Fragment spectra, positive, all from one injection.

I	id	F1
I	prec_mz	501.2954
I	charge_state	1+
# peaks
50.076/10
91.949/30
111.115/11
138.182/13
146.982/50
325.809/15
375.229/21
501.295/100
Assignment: The ion is C24H47NaO7P+. Another ion of the same compound would help confirm this. Elutes at 4.4 min. Energy setting: 27.5.

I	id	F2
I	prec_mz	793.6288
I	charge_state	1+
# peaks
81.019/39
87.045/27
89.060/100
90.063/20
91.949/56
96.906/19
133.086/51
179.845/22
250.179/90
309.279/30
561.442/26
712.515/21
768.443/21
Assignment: Low-mass fragments fit 89.060 C4H9O2+, 87.045 C4H7O2+. Elutes at 4.5 min. Energy setting: 27.5.

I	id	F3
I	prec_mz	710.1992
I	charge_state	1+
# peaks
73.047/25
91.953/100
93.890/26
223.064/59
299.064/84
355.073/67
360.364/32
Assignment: Likely siloxane background ion. Confidence 0.95. Elutes at 4.5 min. Energy setting: 27.5.

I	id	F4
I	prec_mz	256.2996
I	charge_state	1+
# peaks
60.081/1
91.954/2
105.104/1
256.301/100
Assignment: Best ion formula, uncertain: C17H38N+. Elutes at 4.9 min. Energy setting: 27.5.

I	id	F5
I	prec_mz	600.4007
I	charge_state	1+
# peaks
81.070/3
83.086/3
86.097/28 [C5H12N+]
91.947/3
91.953/10
104.107/18 [C5H14NO+]
120.971/3
122.011/3
137.124/3
146.982/100 [C2H5NaO4P+]
381.940/3
395.353/37
417.336/5
541.328/41 [C27H51NaO7P+ (C3H9N lost)]
Assignment: Likely formula C30H60NO7P ([M+Na]+, ion C30H60NNaO7P+). Confidence 0.89. Elutes at 4.7 min. Energy setting: 27.5.

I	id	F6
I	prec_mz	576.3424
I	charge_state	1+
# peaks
63.977/8
86.097/11 [C5H12N+]
91.952/23
104.107/100 [C5H14NO+]
184.074/50
517.270/11 [C24H47KO7P+ (C3H9N lost)]
Assignment: [M+K]+ of C27H56NO7P; a weak lead is CCCCCCCCCCCCCCCCCC(=O)OCC(O)COP(=O)([O-])OCCC[N+](C)(C)C or something close to it. Class: Glycerophospholipids. Another ion of the same compound would help confirm this. Confidence 0.50. Elutes at 4.4 min. Energy setting: 27.5.

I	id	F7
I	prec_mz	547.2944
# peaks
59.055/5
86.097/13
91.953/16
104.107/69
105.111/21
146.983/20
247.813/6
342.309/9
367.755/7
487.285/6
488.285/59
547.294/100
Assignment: Low-mass fragments fit 104.107 C5H14NO+, 86.097 C5H12N+. Elutes at 4.6 min. Energy setting: 27.5.

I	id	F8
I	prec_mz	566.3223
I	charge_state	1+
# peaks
86.097/20 [C5H12N+]
91.949/14
104.107/100 [C5H14NO+]
125.047/9
146.983/30 [C2H5NaO4P+]
182.203/9
184.074/21
225.754/9
405.413/9
507.248/70 [C25H41NaO7P+ (C3H9N lost)]
525.311/10
Assignment: A weak lead: LPC 20:4, C28H50NO7P, [M+Na]+. Confidence 0.52. Elutes at 4.8 min. Energy setting: 27.5.

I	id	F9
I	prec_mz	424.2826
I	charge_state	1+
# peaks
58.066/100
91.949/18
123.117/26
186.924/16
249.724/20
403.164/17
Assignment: Low-mass fragments fit 123.117 C9H15+, 58.066 C3H8N+. Tentative formulas, best first: C20H43NO6P+ 0.18; C27H38NO3+ 0.09. Elutes at 4.5 min. Energy setting: 27.5.

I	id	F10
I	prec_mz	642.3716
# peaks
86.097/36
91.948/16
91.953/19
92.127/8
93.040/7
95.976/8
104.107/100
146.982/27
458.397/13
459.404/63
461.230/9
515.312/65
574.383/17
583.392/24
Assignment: Low-mass fragments fit 104.107 C5H14NO+, 86.097 C5H12N+. Elutes at 4.8 min. Energy setting: 27.5.

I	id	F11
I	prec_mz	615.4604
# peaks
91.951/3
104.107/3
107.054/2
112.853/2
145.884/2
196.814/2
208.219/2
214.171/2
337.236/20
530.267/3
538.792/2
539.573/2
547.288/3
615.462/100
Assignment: Best ion formula, uncertain: C36H64NaO6+. This scan alone may not settle the call. Confidence 0.77. Elutes at 4.7 min. Energy setting: 27.5.

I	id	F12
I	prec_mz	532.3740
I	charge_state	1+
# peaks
86.097/17 [C5H12N+]
91.955/2
104.107/70 [C5H14NO+]
146.983/5 [C2H5NaO4P+]
473.302/100 [C23H47NaO6P+ (C3H9N lost)]
473.372/2
532.375/8 [precursor]
Assignment: Likely the lipid LPC O-18:0 (C26H56NO6P, [M+Na]+). Confidence 0.84. Elutes at 4.4 min. Energy setting: 27.5.

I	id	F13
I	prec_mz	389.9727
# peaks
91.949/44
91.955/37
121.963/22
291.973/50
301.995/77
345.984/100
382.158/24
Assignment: Likely inorganic or metal-containing ion. Confidence 0.80. Elutes at 4.9 min. Energy setting: 27.5.

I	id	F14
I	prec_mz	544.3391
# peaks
86.097/16 [C5H12N+]
91.953/20
104.107/100 [C5H14NO+]
146.982/9
149.829/4
184.074/95 [C5H15NO4P+]
254.098/4
339.292/5 [C21H39O3+]
376.153/4 [C16H27NO7P+]
417.104/5
421.817/4
485.263/25
526.324/6
544.341/12 [precursor]
Assignment: Likely the lipid LPC 20:4 (C28H50NO7P, [M+H]+). Confidence 0.71. Elutes at 4.3 min. Energy setting: 27.5.

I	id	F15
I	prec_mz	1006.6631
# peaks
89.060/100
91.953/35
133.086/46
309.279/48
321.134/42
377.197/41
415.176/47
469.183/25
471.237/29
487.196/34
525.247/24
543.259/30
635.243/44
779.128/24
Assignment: Low-mass fragments fit 89.060 C4H9O2+. Elutes at 5.0 min. Energy setting: 27.5.

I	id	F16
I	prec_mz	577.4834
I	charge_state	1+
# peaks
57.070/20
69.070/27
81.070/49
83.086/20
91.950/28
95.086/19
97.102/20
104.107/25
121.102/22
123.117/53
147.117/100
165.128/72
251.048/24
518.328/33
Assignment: Low-mass fragments fit 147.117 C11H15+, 123.117 C9H15+, 121.102 C9H13+, 104.107 C5H14NO+, 97.102 C7H13+, 95.086 C7H11+, 83.086 C6H11+, 81.070 C6H9+, 69.070 C5H9+, 57.070 C4H9+. Elutes at 4.7 min. Energy setting: 27.5.

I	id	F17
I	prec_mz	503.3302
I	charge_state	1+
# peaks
57.070/21 [C4H9+]
71.086/42 [C5H11+]
85.101/22 [C6H13+]
91.951/7
105.123/3
115.087/3
162.890/4
167.057/7
251.047/100 [C12H12O4P+]
299.063/9
377.190/27 [C21H30O4P+]
377.237/6
Assignment: Likely formula C30H47O4P ([M+H]+, ion C30H48O4P+). Confidence 0.75. Elutes at 4.6 min. Energy setting: 27.5.
Possible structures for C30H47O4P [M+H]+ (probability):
bis(4-nonylphenyl) hydrogen phosphate, CCCCCCCCCc1ccc(OP(=O)(O)Oc2ccc(CCCCCCCCC)cc2)cc1, p=23%
CC(C)CCCCCCc1ccc(OP(=O)(O)Oc2ccc(CCCCCCC(C)C)cc2)cc1 (in silico), p=5%
not listed, p=72%

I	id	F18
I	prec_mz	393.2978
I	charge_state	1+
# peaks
83.874/1
91.952/3
142.860/1
281.173/6 [C14H26NaO4+]
393.299/100 [precursor]
Assignment: Best ion formula, uncertain: C22H42NaO4+. Confidence 0.52. Elutes at 5.0 min. Energy setting: 27.5.
Possible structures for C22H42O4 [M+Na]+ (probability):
Dioctyl adipate, CCCCCCCCOC(=O)CCCCC(=O)OCCCCCCCC, p=33%
Di(2-ethylhexyl) adipate, CCCCC(CC)COC(=O)CCCCC(=O)OCC(CC)CCCC, p=4%
not listed, p=63%

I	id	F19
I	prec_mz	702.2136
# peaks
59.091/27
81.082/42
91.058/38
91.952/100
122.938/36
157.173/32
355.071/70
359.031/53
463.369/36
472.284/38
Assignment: Likely siloxane background ion. This scan alone may not settle the call. Confidence 0.93. Elutes at 4.8 min. Energy setting: 27.5.

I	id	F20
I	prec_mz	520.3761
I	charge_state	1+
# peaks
72.877/3
86.097/19 [C5H12N+]
91.950/7
104.107/62 [C5H14NO+]
125.000/5 [C2H6O4P+]
184.074/100 [C5H15NO4P+]
309.278/13 [C20H37O2+]
486.419/3
502.330/5
Assignment: Likely formula C27H54NO6P ([M+H]+, ion C27H55NO6P+). Confidence 0.73. The spectrum may be mixed. Elutes at 4.4 min. Energy setting: 27.5.

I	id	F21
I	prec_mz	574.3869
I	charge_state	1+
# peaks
71.086/4 [C5H11+]
86.097/34 [C5H12N+]
91.949/10
91.955/10
104.107/20 [C5H14NO+]
146.982/100 [C2H5NaO4P+]
196.035/5 [C3H12NNaO5P+]
287.189/5
369.338/49 [C23H45O3+]
515.314/48 [C25H49NaO7P+ (C3H9N lost)]
574.388/9 [precursor]
Assignment: Likely formula C28H58NO7P ([M+Na]+, ion C28H58NNaO7P+). Confidence 0.87. Elutes at 4.6 min. Energy setting: 27.5.
Possible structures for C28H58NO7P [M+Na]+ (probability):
CC(C)CCCCCCCCCCCCCC(C)CC(=O)OCC(O)COP(=O)([O-])OCC[N+](C)(C)C, p=25%
CCCCCCCCCCCCCCCCOC(C)(C)C(COP(=O)([O-])OCC[N+](C)(C)C)OC(C)=O, p=8%
not listed, p=67%

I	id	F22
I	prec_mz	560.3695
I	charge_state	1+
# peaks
86.097/18 [C5H12N+]
91.952/15
104.107/100 [C5H14NO+]
146.982/30 [C2H5NaO4P+]
322.160/4
355.322/13 [C22H43O3+]
453.388/5
462.007/5
501.297/90 [C24H47NaO7P+ (C3H9N lost)]
519.344/5
Assignment: Likely the lipid LPC 19:0 (C27H56NO7P, [M+Na]+). Confidence 0.88. Elutes at 4.7 min. Energy setting: 27.5.

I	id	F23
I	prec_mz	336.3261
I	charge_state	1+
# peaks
57.070/19 [C4H9+]
69.070/34 [C5H9+]
81.070/49 [C6H9+]
83.086/44 [C6H11+]
91.952/22
95.086/62 [C7H11+]
97.102/46 [C7H13+]
109.102/52 [C8H13+]
123.117/28 [C9H15+]
128.108/17 [C7H14NO+]
135.117/28 [C10H15+]
301.290/59 [C22H37+ (H2O + NH3 lost)]
319.300/100 [C22H39O+ (NH3 lost)]
336.328/97 [precursor]
Assignment: A weak lead: FA 22:2 amide, C22H41NO, [M+H]+. Confidence 0.75. Elutes at 5.0 min. Energy setting: 27.5.

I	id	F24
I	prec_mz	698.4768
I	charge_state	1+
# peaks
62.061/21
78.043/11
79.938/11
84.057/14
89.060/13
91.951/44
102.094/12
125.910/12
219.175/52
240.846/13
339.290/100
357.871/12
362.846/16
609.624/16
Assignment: Low-mass fragments fit 89.060 C4H9O2+, 62.061 C2H8NO+. Elutes at 4.7 min. Energy setting: 27.5.

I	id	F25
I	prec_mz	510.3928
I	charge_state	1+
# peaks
59.968/2
76.894/2
86.097/7 [C5H12N+]
91.951/7
104.107/100 [C5H14NO+]
125.000/3
184.074/18 [C5H15NO4P+]
241.241/3
254.976/3
307.984/3
510.396/12 [precursor]
Assignment: Likely the lipid LPC O-18:0 (C26H56NO6P, [M+H]+). Confidence 0.75. Elutes at 4.8 min. Energy setting: 27.5.

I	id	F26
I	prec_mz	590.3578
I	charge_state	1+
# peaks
71.033/2
86.097/21 [C5H12N+]
91.952/8
104.107/100 [C5H14NO+]
184.074/3
334.343/3
531.285/15 [C25H49KO7P+ (C3H9N lost)]
Assignment: Likely the lipid PC O-20:0 (C28H58NO7P, [M+K]+). Another ion of the same compound would help confirm this. Confidence 0.78. Elutes at 4.8 min. Energy setting: 27.5.

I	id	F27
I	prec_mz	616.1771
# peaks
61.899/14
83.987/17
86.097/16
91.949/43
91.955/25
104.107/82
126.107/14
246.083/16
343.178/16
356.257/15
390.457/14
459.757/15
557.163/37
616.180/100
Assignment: Low-mass fragments fit 104.107 C5H14NO+, 86.097 C5H12N+. The spectrum may be mixed. Elutes at 4.8 min. Energy setting: 27.5.

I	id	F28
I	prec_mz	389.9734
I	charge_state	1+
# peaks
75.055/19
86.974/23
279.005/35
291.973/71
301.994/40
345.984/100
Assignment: Likely inorganic or metal-containing ion. Confidence 0.80. Elutes at 4.5 min. Energy setting: 27.5.

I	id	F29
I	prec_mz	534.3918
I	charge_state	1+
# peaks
55.975/9
67.057/10
86.097/37 [C5H12N+]
91.950/24
91.955/11
104.107/28 [C5H14NO+]
163.016/13 [C5H8O4P+]
269.922/12
475.318/19 [C25H48O6P+ (C3H9N lost)]
534.392/100 [precursor]
Assignment: Best ion formula, uncertain: C28H57NO6P+. Another ion of the same compound would help confirm this. Confidence 0.75. Elutes at 4.8 min. Energy setting: 27.5.

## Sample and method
Sample origin: Mus musculus
Instrument: Thermo Q Exactive Orbitrap
Treatment: vehicle
Medium: high-fat diet
Material: blood plasma
Run details: chromatography: Reversed phase; Thermo Acclaim C30 (150 x 2.1mm,3um); diet: HFD; sample source: Plasma
Title: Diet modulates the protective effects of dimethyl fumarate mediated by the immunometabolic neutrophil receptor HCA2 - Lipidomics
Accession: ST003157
